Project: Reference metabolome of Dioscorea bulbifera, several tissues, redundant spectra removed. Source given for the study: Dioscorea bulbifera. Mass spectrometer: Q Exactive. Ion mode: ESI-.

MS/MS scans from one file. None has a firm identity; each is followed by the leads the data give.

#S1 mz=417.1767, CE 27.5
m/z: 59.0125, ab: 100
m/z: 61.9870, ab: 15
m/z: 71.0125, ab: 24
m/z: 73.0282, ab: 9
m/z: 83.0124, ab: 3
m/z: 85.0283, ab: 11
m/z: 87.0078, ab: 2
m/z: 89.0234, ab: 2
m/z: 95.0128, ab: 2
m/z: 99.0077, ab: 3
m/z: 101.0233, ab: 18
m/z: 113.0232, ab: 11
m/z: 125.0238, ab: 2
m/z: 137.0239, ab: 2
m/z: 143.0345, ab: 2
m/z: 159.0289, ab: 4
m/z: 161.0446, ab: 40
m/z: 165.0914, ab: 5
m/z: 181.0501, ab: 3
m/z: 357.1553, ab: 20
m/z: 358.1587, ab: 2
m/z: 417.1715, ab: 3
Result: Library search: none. Ranked ion formulas (unconfirmed): C20H25N4O6- (score 0.11, explains 91%). Mass differences fit C2H4O2 to 357.1553.

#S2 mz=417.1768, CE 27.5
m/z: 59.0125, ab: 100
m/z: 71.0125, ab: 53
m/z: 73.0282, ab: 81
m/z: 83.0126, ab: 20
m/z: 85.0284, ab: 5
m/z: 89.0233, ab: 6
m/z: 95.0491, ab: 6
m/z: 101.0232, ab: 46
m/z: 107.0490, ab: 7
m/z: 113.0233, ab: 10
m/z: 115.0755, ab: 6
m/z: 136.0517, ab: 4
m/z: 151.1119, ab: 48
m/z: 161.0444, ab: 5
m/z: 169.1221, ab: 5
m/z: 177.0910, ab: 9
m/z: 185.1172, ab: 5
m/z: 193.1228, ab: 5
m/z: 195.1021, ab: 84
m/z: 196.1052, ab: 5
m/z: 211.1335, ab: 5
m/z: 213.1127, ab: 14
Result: C19H29O10-; most likely C19H30O10 as [M-H]-. No structure assigned.

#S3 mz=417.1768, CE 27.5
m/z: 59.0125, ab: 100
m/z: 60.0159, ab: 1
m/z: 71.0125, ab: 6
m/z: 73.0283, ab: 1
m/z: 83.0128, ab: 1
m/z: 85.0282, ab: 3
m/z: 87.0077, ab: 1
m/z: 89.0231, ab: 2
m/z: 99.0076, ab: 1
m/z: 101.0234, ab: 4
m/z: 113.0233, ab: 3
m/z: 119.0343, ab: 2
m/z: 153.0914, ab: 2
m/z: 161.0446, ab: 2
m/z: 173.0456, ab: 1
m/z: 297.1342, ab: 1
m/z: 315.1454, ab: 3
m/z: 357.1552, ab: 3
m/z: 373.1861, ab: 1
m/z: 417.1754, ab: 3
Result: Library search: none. Ranked ion formulas (unconfirmed): C20H25N4O6- (score 0.31, explains 93%).

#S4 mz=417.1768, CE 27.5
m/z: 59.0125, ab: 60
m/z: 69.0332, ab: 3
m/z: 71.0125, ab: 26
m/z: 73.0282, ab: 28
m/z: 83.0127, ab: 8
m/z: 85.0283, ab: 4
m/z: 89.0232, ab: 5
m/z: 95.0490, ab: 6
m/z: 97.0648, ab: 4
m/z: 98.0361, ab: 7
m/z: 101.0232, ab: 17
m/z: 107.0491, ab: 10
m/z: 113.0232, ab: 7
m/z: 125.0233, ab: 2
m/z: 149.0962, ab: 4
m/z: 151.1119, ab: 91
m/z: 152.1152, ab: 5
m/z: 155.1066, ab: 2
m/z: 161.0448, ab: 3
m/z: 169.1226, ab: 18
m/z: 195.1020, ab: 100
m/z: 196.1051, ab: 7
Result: C19H29O10-; most likely C19H30O10 as [M-H]-. No structure assigned. Estimated probability 0.86.
Peaks:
195.1020 C11H15O3-
169.1226 C10H17O2-
151.1119 C10H15O-
149.0962 C10H13O-

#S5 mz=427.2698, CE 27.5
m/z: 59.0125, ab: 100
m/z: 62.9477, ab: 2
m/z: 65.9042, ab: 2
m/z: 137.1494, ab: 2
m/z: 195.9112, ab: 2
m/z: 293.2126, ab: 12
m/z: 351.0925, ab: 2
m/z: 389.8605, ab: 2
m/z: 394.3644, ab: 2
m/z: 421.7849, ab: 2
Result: Best ion formula, uncertain: C23H39O7-.

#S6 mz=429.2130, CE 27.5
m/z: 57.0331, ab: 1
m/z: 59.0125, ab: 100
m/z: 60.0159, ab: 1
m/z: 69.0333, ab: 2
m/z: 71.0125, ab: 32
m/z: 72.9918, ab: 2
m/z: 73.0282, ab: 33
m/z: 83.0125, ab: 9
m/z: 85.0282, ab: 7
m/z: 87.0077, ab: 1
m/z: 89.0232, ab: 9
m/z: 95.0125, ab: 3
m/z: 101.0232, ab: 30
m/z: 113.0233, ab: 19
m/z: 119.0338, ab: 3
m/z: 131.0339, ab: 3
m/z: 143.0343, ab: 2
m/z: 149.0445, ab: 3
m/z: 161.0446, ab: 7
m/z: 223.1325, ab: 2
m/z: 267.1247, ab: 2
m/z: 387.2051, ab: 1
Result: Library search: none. Ranked ion formulas (unconfirmed): C22H29N4O5- (score 0.09, explains 98%).

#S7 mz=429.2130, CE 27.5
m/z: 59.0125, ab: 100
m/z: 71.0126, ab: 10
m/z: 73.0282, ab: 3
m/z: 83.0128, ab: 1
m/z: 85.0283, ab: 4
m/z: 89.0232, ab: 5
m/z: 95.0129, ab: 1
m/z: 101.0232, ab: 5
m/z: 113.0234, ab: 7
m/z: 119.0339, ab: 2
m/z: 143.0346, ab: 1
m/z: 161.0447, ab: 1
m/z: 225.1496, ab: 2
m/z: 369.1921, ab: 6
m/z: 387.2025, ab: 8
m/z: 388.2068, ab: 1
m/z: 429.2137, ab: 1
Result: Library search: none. Ranked ion formulas (unconfirmed): C22H29N4O5- (score 0.11, explains 97%).

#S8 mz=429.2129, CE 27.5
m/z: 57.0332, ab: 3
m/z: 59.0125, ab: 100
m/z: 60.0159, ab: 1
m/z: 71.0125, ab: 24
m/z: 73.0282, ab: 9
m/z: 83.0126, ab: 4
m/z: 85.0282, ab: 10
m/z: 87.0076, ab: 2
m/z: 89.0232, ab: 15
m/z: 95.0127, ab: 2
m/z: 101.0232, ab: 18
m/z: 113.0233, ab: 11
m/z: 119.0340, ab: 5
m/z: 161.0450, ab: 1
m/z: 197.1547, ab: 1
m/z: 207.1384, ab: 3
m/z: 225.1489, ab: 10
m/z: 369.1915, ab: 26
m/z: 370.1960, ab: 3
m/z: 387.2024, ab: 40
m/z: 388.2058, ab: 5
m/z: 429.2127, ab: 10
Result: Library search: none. Formula: undetermined. Mass differences fit C2H2O to 387.2024, C2H4O2 to 369.1915.

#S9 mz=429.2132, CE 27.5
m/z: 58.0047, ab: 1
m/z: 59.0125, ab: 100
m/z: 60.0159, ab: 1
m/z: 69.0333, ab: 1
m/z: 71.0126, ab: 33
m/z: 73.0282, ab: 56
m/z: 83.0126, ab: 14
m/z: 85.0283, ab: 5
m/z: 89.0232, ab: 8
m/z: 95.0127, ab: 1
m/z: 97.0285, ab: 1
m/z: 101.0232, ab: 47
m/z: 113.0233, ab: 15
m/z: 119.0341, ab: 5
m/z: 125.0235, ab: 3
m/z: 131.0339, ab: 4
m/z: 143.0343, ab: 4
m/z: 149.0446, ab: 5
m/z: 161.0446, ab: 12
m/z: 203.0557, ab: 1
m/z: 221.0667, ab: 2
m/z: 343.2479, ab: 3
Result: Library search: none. Ranked ion formulas (unconfirmed): C22H29N4O5- (score 0.33, explains 91%).

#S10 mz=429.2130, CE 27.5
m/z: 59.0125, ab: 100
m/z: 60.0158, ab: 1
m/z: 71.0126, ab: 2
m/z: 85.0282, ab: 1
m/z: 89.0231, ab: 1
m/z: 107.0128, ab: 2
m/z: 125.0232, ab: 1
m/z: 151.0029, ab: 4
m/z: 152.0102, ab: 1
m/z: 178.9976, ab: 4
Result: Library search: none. Ranked ion formulas (unconfirmed): C22H29N4O5- (score 0.10, explains 95%).

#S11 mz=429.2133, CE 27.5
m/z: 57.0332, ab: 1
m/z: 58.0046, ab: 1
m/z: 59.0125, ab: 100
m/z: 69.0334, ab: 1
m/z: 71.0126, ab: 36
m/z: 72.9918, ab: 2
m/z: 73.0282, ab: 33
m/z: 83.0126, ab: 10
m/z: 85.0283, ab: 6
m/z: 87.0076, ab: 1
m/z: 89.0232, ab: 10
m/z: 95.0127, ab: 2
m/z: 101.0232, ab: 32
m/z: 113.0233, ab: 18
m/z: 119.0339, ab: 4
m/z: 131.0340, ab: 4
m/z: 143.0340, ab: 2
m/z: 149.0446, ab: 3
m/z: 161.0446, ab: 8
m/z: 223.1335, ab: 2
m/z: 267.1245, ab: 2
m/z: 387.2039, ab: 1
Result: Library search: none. Ranked ion formulas (unconfirmed): C22H29N4O5- (score 0.29, explains 98%).

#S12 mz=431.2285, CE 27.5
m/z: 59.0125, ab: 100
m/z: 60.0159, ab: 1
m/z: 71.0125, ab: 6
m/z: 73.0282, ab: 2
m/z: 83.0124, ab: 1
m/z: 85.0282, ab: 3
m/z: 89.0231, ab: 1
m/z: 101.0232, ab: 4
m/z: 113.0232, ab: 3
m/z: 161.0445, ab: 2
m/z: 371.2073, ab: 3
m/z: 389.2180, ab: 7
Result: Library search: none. Ranked ion formulas (unconfirmed): C22H31N4O5- (score 0.10, explains 96%).

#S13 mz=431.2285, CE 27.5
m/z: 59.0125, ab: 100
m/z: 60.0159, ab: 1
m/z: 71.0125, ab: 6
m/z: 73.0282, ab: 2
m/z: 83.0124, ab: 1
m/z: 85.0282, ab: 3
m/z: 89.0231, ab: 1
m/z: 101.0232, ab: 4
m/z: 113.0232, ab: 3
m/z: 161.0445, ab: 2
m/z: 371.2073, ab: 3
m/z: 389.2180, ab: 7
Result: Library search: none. Ranked ion formulas (unconfirmed): C22H31N4O5- (score 0.10, explains 96%).

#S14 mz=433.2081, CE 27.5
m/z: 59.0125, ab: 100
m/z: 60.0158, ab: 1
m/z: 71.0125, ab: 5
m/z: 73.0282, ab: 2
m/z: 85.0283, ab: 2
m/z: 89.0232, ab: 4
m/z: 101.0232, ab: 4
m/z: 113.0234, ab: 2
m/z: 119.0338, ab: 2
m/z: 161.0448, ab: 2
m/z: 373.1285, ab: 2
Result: The ion is C20H33O10-.

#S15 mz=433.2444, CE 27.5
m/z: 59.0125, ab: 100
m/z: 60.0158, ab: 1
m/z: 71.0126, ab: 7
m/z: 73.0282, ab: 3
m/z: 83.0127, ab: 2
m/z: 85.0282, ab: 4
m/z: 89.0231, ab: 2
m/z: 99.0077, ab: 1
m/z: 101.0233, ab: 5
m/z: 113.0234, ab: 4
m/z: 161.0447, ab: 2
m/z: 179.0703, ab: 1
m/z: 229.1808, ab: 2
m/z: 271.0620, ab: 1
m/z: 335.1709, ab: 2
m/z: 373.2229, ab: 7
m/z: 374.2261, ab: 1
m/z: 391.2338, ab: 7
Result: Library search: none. Ranked ion formulas (unconfirmed): C22H33N4O5- (score 0.13, explains 91%).

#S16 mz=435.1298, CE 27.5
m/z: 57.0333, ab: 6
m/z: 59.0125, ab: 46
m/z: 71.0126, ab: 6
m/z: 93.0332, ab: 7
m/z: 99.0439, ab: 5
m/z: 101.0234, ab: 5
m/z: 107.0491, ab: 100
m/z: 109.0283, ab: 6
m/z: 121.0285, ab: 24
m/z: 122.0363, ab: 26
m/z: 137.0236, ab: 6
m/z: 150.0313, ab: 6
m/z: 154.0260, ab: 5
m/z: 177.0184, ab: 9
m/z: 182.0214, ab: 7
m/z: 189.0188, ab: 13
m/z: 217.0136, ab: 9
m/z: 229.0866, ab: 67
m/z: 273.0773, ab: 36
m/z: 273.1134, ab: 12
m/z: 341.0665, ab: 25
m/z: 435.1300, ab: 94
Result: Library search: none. Ranked ion formulas (unconfirmed): C22H19N4O6- (score 0.23, explains 100%). Mass differences fit C6H10O5 to 273.0773.

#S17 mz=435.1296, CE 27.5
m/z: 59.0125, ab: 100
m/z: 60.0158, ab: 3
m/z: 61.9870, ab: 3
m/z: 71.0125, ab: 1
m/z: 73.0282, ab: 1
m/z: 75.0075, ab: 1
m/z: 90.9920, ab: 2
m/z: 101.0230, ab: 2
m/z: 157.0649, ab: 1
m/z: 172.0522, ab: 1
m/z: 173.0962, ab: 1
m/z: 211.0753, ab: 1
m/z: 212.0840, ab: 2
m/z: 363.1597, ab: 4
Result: Best ion formula, uncertain: C21H23O10-.

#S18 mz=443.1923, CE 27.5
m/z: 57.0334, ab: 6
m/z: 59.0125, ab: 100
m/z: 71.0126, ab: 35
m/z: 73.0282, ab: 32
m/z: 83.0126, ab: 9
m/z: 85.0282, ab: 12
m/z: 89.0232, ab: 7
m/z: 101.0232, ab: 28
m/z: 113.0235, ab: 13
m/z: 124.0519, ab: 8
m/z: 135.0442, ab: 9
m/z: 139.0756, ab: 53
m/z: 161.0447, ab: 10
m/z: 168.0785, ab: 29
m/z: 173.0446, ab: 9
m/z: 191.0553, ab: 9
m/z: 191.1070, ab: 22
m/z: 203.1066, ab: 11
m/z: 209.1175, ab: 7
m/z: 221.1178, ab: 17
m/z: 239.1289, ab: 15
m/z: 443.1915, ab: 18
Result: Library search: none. Ranked ion formulas (unconfirmed): C22H27N4O6- (score 0.39, explains 100%).

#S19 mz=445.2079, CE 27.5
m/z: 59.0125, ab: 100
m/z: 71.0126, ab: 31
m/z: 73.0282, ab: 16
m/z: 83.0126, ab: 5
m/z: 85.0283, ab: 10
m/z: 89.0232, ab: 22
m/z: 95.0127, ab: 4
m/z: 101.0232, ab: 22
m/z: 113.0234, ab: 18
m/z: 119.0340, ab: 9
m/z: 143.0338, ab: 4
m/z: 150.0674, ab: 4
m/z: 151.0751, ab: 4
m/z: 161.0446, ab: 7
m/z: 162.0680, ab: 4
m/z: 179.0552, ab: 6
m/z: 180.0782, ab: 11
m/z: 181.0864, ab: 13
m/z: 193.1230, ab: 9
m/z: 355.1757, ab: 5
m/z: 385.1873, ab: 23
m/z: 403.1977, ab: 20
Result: The ion is C21H33O10-.

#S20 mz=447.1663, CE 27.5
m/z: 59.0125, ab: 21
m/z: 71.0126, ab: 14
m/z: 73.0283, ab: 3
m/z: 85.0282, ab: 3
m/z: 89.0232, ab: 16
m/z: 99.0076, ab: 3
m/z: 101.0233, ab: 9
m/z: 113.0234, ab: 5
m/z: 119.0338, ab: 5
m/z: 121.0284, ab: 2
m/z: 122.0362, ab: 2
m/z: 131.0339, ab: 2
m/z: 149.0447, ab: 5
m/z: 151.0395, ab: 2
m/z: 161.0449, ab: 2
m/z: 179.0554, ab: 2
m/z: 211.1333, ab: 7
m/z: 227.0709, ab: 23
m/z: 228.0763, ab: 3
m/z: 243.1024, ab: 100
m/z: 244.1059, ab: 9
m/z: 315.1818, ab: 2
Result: Best ion formula, uncertain: C23H27O9-. Estimated probability 0.58.
Peaks:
243.1024 C15H15O3-
227.0709 C14H11O3-
211.1333 C12H19O3-
149.0447 C5H9O5-
113.0234 C5H5O3-

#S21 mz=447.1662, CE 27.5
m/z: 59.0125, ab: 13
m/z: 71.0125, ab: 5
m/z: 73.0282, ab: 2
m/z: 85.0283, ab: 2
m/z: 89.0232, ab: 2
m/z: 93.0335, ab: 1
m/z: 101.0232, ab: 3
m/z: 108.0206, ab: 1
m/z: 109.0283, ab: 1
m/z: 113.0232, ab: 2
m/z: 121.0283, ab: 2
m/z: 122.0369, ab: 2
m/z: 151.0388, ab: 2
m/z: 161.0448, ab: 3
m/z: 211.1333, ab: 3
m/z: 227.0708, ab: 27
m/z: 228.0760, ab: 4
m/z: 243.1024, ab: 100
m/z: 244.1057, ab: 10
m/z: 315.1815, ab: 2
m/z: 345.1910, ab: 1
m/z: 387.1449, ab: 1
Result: Best ion formula, uncertain: C23H27O9-. Estimated probability 0.58.
Peaks:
243.1024 C15H15O3-
227.0708 C14H11O3-

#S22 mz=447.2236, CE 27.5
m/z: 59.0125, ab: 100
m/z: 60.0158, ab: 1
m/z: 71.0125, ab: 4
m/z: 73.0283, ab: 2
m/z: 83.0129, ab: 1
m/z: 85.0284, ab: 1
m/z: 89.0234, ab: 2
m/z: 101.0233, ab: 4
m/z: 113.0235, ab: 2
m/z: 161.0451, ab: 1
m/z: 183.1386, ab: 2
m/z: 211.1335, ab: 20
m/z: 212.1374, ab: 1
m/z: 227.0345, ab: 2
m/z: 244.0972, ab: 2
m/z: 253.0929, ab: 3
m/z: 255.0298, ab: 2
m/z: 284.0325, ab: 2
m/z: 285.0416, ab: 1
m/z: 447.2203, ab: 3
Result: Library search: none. Ranked ion formulas (unconfirmed): C22H31N4O6- (score 0.09, explains 79%).
